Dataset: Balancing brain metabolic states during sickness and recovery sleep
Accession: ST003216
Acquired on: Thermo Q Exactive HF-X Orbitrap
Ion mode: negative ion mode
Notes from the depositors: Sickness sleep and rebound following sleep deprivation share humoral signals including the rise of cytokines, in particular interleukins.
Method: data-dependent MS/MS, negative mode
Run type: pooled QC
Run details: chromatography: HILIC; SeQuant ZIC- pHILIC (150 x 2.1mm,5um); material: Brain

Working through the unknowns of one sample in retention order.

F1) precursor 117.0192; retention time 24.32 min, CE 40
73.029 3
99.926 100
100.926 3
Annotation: Ion formula C4H5O4-; adduct and structure open. The spectrum may be mixed.

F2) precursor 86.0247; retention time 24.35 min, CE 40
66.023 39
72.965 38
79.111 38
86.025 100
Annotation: Ion formula C3H4NO2-; adduct and structure open. The spectrum may be mixed.

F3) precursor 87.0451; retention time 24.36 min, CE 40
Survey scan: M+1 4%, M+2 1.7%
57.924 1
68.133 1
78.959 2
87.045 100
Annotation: Ion formula probably C4H7O2-. This scan alone may not settle the call.

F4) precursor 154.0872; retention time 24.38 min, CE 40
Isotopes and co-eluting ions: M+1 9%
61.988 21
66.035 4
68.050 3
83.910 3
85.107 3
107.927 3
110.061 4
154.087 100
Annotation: Ion formula C8H12NO2-; adduct and structure open.

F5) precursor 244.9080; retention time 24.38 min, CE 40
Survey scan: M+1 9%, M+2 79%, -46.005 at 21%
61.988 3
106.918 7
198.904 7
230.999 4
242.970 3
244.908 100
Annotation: Reads as inorganic or metal-containing ion.

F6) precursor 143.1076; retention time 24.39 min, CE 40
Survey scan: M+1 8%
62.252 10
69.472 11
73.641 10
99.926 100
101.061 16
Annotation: C8H15O2-; most likely C8H16O2 as [M-H]-. No structure assigned. Some main peaks are unassigned, so the spectrum may be mixed.

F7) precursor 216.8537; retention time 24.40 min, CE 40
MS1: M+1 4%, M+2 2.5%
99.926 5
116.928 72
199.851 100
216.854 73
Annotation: Reads as inorganic or metal-containing ion.

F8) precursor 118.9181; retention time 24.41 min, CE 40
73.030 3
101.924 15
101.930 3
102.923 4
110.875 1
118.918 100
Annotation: Reads as inorganic or metal-containing ion. The spectrum may be mixed.

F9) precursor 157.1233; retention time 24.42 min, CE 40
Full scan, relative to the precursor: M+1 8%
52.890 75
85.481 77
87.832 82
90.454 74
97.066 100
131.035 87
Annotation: Ion formula C9H17O2-; adduct and structure open. This scan alone may not settle the call. Some main peaks are unassigned, so the spectrum may be mixed.

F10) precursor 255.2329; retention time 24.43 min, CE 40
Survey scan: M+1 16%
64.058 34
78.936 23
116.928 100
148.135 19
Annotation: Ion formula C16H31O2-; adduct and structure open. Some main peaks are unassigned, so the spectrum may be mixed.

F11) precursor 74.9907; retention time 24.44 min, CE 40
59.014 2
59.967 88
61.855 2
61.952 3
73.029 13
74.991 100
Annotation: C2H3OS-; most likely C2H4OS as [M-H]-. No structure assigned. The spectrum may be mixed.
Candidates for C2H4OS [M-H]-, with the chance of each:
  55% Thioacetic acid, CC(=O)S
  45% none of these

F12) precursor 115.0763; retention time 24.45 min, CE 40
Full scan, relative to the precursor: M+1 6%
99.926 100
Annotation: Ion formula C6H11O2-; adduct and structure open. This scan alone may not settle the call. Some main peaks are unassigned, so the spectrum may be mixed.

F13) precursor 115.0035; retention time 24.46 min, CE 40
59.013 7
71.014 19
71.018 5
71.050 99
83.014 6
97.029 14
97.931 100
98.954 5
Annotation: Ion formula C4H3O4-; adduct and structure open. The spectrum may be mixed.

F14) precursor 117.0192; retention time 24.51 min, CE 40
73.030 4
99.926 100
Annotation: Ion formula C4H5O4-; adduct and structure open. The spectrum may be mixed.

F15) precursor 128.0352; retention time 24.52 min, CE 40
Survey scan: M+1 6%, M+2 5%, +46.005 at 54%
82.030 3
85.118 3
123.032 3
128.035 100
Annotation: Ion formula C5H6NO3-; adduct and structure open.
